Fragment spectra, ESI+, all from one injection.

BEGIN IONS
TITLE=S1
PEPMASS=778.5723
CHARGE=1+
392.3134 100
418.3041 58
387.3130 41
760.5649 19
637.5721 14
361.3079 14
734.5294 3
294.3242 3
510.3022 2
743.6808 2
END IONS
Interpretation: The ion is C45H81NO7P+. This scan alone may not settle the call. Retention time: 21.9 min.

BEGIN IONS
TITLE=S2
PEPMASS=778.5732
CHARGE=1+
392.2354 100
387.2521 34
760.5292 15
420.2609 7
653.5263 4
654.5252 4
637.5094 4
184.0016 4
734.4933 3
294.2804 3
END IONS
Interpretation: Best ion formula, uncertain: C45H81NO7P+. This scan alone may not settle the call. Confidence 0.71. Retention time: 22.3 min.
Assigned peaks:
  653.5263 = C39H74O5P+
  387.2521 = C24H35O4+

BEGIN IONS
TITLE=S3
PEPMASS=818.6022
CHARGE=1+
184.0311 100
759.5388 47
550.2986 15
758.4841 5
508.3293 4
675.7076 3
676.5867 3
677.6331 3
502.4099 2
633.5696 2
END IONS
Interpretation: Likely the lipid PC O-40:7 (C48H84NO7P, [M+H]+). This scan alone may not settle the call. Confidence 0.84. Retention time: 21.1 min.

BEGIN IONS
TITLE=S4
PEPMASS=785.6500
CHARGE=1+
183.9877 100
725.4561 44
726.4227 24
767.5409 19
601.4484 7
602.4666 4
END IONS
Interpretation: Best ion formula, uncertain: C45H90N2O6P+. This scan alone may not settle the call. Retention time: 21.9 min.

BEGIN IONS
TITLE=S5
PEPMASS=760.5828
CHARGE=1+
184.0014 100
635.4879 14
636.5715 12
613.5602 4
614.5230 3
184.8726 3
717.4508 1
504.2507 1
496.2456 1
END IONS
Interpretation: Best ion formula, uncertain: C42H83NO8P+. This scan alone may not settle the call. Retention time: 21.2 min.

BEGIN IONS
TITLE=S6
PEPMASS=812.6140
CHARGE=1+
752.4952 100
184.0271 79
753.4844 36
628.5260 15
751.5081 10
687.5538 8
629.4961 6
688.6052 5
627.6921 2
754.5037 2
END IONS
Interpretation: Best ion formula, uncertain: C46H87NO8P+. This scan alone may not settle the call. Some main peaks are unassigned, so the spectrum may be mixed. Retention time: 21.9 min.

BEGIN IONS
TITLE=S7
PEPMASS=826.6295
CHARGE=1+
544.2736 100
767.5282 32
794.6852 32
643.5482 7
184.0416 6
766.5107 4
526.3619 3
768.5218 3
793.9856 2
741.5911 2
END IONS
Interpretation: The ion is C47H89NO8P+. This scan alone may not settle the call. Some main peaks are unassigned, so the spectrum may be mixed. Retention time: 21.3 min.

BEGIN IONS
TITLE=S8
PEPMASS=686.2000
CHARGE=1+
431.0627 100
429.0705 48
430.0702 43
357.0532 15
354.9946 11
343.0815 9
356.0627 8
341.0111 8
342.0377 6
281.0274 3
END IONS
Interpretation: Likely siloxane background ion. This scan alone may not settle the call. Confidence 0.93. Retention time: 21.7 min.

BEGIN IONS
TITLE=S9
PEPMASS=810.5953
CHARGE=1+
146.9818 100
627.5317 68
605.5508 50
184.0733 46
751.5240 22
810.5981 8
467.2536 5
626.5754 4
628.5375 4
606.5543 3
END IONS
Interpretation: The ion is C44H86NNaO8P+. This scan alone may not settle the call. Confidence 0.91. Retention time: 22.0 min.
Assigned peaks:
  810.5981 = precursor
  751.5240 = C41H77NaO8P+ loss of C3H9N
  605.5508 = C39H73O4+
  467.2536 = C23H41NaO6P+
  146.9818 = C2H5NaO4P+

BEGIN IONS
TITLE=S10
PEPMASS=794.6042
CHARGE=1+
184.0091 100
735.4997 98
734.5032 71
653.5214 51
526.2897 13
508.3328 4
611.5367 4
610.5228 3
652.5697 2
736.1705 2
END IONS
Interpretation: The ion is C44H86NNaO7P+. This scan alone may not settle the call. Some main peaks are unassigned, so the spectrum may be mixed. Retention time: 21.6 min.

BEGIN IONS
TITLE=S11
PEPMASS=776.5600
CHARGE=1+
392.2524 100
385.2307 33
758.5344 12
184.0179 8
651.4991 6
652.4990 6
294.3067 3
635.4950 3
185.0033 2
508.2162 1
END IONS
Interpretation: The ion is C45H79NO7P+. This scan alone may not settle the call. Retention time: 21.4 min.

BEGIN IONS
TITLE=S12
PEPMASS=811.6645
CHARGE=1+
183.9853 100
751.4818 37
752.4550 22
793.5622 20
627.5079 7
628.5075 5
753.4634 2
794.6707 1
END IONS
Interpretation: Best ion formula, uncertain: C47H92N2O6P+. This scan alone may not settle the call. Some main peaks are unassigned, so the spectrum may be mixed. Retention time: 22.1 min.

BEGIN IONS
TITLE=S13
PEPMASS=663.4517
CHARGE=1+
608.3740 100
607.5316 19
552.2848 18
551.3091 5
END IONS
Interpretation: The ion is C42H64O4P+. This scan alone may not settle the call. Some main peaks are unassigned, so the spectrum may be mixed. Retention time: 21.2 min.

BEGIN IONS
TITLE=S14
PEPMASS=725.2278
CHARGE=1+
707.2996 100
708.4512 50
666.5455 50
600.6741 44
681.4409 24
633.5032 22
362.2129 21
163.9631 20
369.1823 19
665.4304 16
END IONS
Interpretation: Best ion formula, uncertain: C33H41O18+. This scan alone may not settle the call. Some main peaks are unassigned, so the spectrum may be mixed. Retention time: 21.6 min.

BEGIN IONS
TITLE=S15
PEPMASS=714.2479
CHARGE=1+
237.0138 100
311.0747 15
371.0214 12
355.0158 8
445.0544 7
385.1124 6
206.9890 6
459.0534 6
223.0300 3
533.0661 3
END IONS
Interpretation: Candidate ion formulas, none certain: C30H46NNaO15P+, score 0.15. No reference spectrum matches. Retention time: 21.2 min.

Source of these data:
Species: Homo sapiens
Instrument: LTQ Velos ETD
Method: LC-MS/MS lipidomics, positive mode
Clinical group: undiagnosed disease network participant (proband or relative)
Material: blood plasma
Title: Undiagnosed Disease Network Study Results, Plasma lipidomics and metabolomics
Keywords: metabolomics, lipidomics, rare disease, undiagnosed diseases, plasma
